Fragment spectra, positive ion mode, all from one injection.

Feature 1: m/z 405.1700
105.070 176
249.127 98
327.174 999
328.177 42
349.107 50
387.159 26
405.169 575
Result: Ion formula probably C25H25O5+. This ion alone may not settle the call. Observed at 3224 s.

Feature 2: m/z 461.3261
57.071 83 C4H9+
69.071 582 C5H9+
83.086 249 C6H11+
95.086 87 C7H11+
107.049 105 C7H7O+
109.101 101 C8H13+
125.133 253 C9H17+
143.070 540 C7H11O3+
159.080 86 C11H11O+
227.179 102 C17H23+
255.174 94
273.185 373
283.169 298
301.180 316
303.232 84
315.232 109 C21H31O2+
327.268 82 C23H35O+
343.263 132 C23H35O2+
365.284 820 C26H37O+ (loss of C2H8O4)
366.287 71
379.299 220 C27H39O+ (loss of CH6O4)
383.294 124 C26H39O2+ (loss of C2H6O3)
397.310 130 C27H41O2+ (loss of CH2O2 + H2O)
407.294 285 C28H39O2+ (loss of 3 H2O)
425.305 999
426.308 112
443.315 270 C28H43O4+ (loss of H2O)
461.326 85 precursor
Result: Ion formula C28H45O5+; adduct and structure open. Confidence 0.99. Observed at 3225 s.

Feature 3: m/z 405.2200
105.070 195 C8H9+
249.127 113 C18H17O+
251.047 49
327.174 999 C24H23O+ (loss of C6H6)
328.178 77
405.221 96 precursor
Result: Ion formula probably C30H29O+. Confidence 0.67. Observed at 3238 s.

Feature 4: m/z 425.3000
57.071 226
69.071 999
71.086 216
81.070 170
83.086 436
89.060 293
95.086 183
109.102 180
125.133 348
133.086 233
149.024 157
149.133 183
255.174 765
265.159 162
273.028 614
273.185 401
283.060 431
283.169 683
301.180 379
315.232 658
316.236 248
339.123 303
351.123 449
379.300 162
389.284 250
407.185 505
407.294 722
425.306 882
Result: Fragments with one fitting formula: 149.133 C11H17+, 133.086 C6H13O3+, 125.133 C9H17+, 109.102 C8H13+, 95.086 C7H11+, 89.060 C4H9O2+, 83.086 C6H11+, 81.070 C6H9+, 71.086 C5H11+, 69.071 C5H9+. Often a marker: 133.086 (polyethylene glycol unit), 89.060 (polyethylene glycol unit); isomers are possible. No confident formula. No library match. Observed at 3238 s.

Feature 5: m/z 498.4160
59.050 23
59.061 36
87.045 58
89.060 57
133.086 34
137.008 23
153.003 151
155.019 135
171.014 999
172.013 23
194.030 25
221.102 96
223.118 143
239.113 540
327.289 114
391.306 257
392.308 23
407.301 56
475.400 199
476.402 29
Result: Fragments with one fitting formula: 89.060 C4H9O2+, 87.045 C4H7O2+. No confident formula. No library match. Observed at 3241 s.

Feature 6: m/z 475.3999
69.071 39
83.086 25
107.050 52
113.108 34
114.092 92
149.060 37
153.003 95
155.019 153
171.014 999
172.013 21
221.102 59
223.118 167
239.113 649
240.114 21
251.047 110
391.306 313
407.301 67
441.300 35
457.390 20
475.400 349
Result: Fragments with one fitting formula: 114.092 C6H12NO+, 107.050 C7H7O+. No confident formula. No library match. Observed at 3250 s.

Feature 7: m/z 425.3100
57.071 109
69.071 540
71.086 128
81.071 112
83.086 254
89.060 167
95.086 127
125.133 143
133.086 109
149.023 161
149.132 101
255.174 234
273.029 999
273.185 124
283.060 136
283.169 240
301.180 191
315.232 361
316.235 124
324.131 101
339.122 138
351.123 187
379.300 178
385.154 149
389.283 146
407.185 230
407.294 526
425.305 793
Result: Fragments with one fitting formula: 149.132 C11H17+, 133.086 C6H13O3+, 125.133 C9H17+, 95.086 C7H11+, 89.060 C4H9O2+, 83.086 C6H11+, 81.071 C6H9+, 71.086 C5H11+, 69.071 C5H9+. Often a marker: 89.060 (polyethylene glycol unit); isomers are possible. No confident formula. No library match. Observed at 3255 s.

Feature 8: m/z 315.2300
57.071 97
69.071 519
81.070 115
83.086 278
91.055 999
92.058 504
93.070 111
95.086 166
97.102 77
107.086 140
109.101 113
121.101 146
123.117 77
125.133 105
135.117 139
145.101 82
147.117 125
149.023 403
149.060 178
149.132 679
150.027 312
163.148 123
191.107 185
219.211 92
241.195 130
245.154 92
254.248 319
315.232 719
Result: Fragments with one fitting formula: 163.148 C12H19+, 149.132 C11H17+, 147.117 C11H15+, 145.101 C11H13+, 135.117 C10H15+, 125.133 C9H17+, 123.117 C9H15+, 121.101 C9H13+, 109.101 C8H13+, 107.086 C8H11+, 97.102 C7H13+, 95.086 C7H11+, 93.070 C7H9+, 91.055 C7H7+, 83.086 C6H11+, 81.070 C6H9+, 69.071 C5H9+. Often a marker: 91.055 (benzyl or tropylium); isomers are possible. Formula candidates: C19H32NaO2+ (score 0.37, explains 75%). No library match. Observed at 3256 s.

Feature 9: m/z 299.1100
57.071 53 C4H9+
67.055 33 C5H7+
69.071 92 C5H9+
71.086 61 C5H11+
81.071 104 C6H9+
83.086 139 C6H11+
85.102 51 C6H13+
95.086 132 C7H11+
97.102 135 C7H13+
109.102 125 C8H13+
111.117 77 C8H15+
121.101 36 C9H13+
123.117 88 C9H15+
125.133 29 C9H17+
133.101 30 C10H13+
137.133 45 C10H17+
147.117 32 C11H15+
149.132 35
161.133 35
175.148 32
211.058 50 C8H12NaO5+ (loss of C4H8O2)
235.242 31
245.226 110
253.252 43
263.237 78
271.079 42 C10H16NaO7+ (loss of C2H4)
281.248 30
299.110 999 precursor
Result: [M+Na]+ of C12H20O7; best candidate, uncertain: Triethyl citrate, CCOC(=O)CC(O)(CC(=O)OCC)C(=O)OCC. Confidence 0.65. Observed at 3257 s.
Ranked candidates for C12H20O7 [M+Na]+: Triethyl citrate, CCOC(=O)CC(O)(CC(=O)OCC)C(=O)OCC 65%; not listed 35%

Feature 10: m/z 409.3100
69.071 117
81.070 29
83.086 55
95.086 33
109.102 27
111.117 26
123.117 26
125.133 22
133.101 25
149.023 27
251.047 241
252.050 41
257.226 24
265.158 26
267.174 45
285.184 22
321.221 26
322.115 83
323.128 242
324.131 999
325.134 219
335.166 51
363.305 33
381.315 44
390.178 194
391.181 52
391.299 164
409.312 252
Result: Ion formula probably C28H41O2+. Much of the strong signal is not assigned to this ion. Observed at 3257 s.

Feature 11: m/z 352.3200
57.071 54 C4H9+
67.055 110 C5H7+
69.071 71 C5H9+
71.086 65 C5H11+
74.097 168
81.071 324 C6H9+
83.086 133 C6H11+
89.060 57
95.086 368 C7H11+
97.102 104 C7H13+
98.985 426
109.102 343 C8H13+
111.117 56 C8H15+
121.101 59 C9H13+
123.117 279 C9H15+
137.133 155 C10H17+
141.127 108 C9H17O+
149.133 53 C11H17+
151.148 63 C11H19+
161.133 70 C12H17+
179.143 54 C12H19O+
195.174 63 C13H23O+
251.200 53 C16H27O2+
316.235 88
317.284 176 C22H37O+ (loss of H2O + NH3)
335.294 999 C22H39O2+ (loss of NH3)
336.298 61
352.321 473 precursor
Result: Tentatively the lipid FA 22:3 (C22H38O2, [M+NH4]+). Confidence 0.53. Observed at 3260 s.

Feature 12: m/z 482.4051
57.071 41 C4H9+
59.061 48
71.086 51 C5H11+
72.045 37
85.102 48 C6H13+
87.045 29
89.060 909
101.060 42 C5H9O2+
107.071 48 C4H11O3+
133.086 999
135.081 38
151.097 33
164.107 91 C10H14NO+
177.112 398
195.123 83 C8H19O5+
221.138 29
223.064 104
224.064 37
225.060 49
239.149 81 C10H23O6+
283.175 774 C12H27O7+
284.178 31
299.062 49
300.062 50
301.058 62
327.290 54
357.067 32
441.298 42
Result: C25H56NO7+; most likely C25H52O7 as [M+NH4]+. No structure assigned. Class: Organooxygen compounds. Confidence 0.89. Observed at 3268 s.
Ranked candidates for C25H52O7 [M+NH4]+: CCCCCCCCCCCCCOCCOCCOCCOCCOCCOCCO 28%; CCCCCCCCCCCC(C)OCCOCCOCCOCCOCCOCCO (in silico) 6%; not listed 66%

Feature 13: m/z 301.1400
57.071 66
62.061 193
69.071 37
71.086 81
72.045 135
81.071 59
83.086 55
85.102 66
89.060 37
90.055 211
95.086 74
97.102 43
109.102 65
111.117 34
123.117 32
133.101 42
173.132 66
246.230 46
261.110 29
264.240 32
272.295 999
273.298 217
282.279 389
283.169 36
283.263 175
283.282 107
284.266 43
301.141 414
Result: Fragments with one fitting formula: 173.132 C13H17+, 109.102 C8H13+, 95.086 C7H11+, 90.055 C3H8NO2+, 85.102 C6H13+, 83.086 C6H11+, 81.071 C6H9+, 72.045 C3H6NO+, 71.086 C5H11+, 62.061 C2H8NO+. No confident formula. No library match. Observed at 3271 s.

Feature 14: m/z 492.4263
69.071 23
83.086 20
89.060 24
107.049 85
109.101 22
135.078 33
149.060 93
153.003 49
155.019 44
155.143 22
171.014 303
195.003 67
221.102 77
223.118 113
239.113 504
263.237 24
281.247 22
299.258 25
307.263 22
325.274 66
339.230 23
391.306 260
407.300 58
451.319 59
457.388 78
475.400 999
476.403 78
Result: Mass differences fit NH3 to 475.400. Fragments with one fitting formula: 107.049 C7H7O+. No confident formula. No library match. Observed at 3283 s.

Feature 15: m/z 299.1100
57.071 37 C4H9+
67.055 24 C5H7+
69.071 70 C5H9+
71.086 44 C5H11+
81.070 78 C6H9+
83.086 97 C6H11+
85.102 27 C6H13+
95.086 100 C7H11+
97.102 80 C7H13+
109.101 93 C8H13+
111.117 55 C8H15+
121.101 25 C9H13+
123.117 64 C9H15+
133.101 23 C10H13+
135.117 26 C10H15+
137.132 34 C10H17+
147.117 26 C11H15+
149.133 25
151.148 24
161.132 26
175.148 30
211.058 47 C8H12NaO5+ (loss of C4H8O2)
235.242 24
245.226 73
253.252 48
263.237 62
271.079 27 C10H16NaO7+ (loss of C2H4)
299.110 999 precursor
Result: [M+Na]+ of C12H20O7; best candidate, uncertain: Triethyl citrate, CCOC(=O)CC(O)(CC(=O)OCC)C(=O)OCC. Confidence 0.65. Observed at 3290 s.
Ranked candidates for C12H20O7 [M+Na]+: Triethyl citrate, CCOC(=O)CC(O)(CC(=O)OCC)C(=O)OCC 65%; not listed 35%

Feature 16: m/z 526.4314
57.071 114 C4H9+
59.050 35
59.061 35
69.071 26
71.086 202 C5H11+
73.066 52 C4H9O+
83.086 37
85.102 180 C6H13+
87.045 80 C4H7O2+
89.060 999
97.102 47 C7H13+
99.117 36
107.071 30
111.117 47 C8H15+
117.091 67 C6H13O2+
127.148 23
133.086 826
163.112 23
177.112 281
183.211 31
221.139 35
227.237 33
239.149 40 C10H23O6+
271.263 51 C17H35O2+
283.175 42 C12H27O7+
315.289 32
327.201 144 C14H31O8+
509.406 52 C27H57O8+ (loss of NH3)
Result: Tentatively CCCCCCCCCCCCCOCCOCCOCCOCCOCCOCCOCCO or a related isomer (C27H56O8, [M+NH4]+). Class: Organooxygen compounds. Confidence 0.68. Observed at 3293 s.
Ranked candidates for C27H56O8 [M+NH4]+: CCCCCCCCCCCCCOCCOCCOCCOCCOCCOCCOCCO 68%; CC(C)CCCCCCCCCCOCCOCCOCCOCCOCCOCCOCCO 4%; not listed 28%

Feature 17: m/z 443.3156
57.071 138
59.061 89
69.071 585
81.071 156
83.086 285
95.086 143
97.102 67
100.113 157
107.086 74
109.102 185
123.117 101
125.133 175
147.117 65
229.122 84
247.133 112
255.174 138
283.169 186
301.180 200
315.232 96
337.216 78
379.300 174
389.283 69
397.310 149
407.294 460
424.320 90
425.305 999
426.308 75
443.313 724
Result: Mass differences fit CH2O2 to 397.310, CH2O2 + H2O to 379.300. Fragments with one fitting formula: 147.117 C11H15+, 125.133 C9H17+, 123.117 C9H15+, 109.102 C8H13+, 107.086 C8H11+, 100.113 C6H14N+, 97.102 C7H13+, 95.086 C7H11+, 83.086 C6H11+, 81.071 C6H9+, 69.071 C5H9+. No confident formula. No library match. Observed at 3294 s.

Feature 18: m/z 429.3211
69.034 414 C4H5O+
69.071 138 C5H9+
81.034 133 C5H5O+
81.070 111 C6H9+
83.050 164 C5H7O+
83.086 123 C6H11+
95.086 212 C7H11+
107.086 89 C8H11+
109.102 120 C8H13+
111.044 187 C6H7O2+
121.101 130 C9H13+
129.055 730 C6H9O3+
131.086 198 C10H11+
135.117 153 C10H15+
147.065 173 C6H11O4+
147.117 291 C11H15+
149.133 240 C11H17+
163.148 173 C12H19+
165.127 999 C11H17O+
173.133 165 C13H17+
191.143 266 C13H19O+
197.081 152 C10H13O4+
219.174 92 C15H23O+
245.190 92
247.242 94 C18H31+
265.253 167 C18H33O+
393.315 199
411.305 128
Result: Ion formula probably C24H45O6+. Confidence 0.83. Observed at 3297 s.

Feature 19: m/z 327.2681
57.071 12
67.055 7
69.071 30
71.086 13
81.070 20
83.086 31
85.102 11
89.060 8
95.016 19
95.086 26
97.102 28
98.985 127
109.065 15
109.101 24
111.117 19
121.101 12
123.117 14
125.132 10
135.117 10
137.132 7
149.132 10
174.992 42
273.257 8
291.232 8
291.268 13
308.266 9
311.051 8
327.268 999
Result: Fragments with one fitting formula: 149.132 C11H17+, 135.117 C10H15+, 125.132 C9H17+, 123.117 C9H15+, 121.101 C9H13+, 111.117 C8H15+, 109.101 C8H13+, 109.065 C7H9O+, 97.102 C7H13+, 95.086 C7H11+, 89.060 C4H9O2+, 85.102 C6H13+, 83.086 C6H11+, 81.070 C6H9+, 71.086 C5H11+, 69.071 C5H9+, 67.055 C5H7+. No confident formula. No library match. Observed at 3301 s.

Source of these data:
Source: Aspergillus nidulans
Instrument: Q Exactive
Preparation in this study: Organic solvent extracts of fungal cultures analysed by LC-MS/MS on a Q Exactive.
Extract: organic solvent extract
Strain: FGSC A4
Genotype: wild type
Title: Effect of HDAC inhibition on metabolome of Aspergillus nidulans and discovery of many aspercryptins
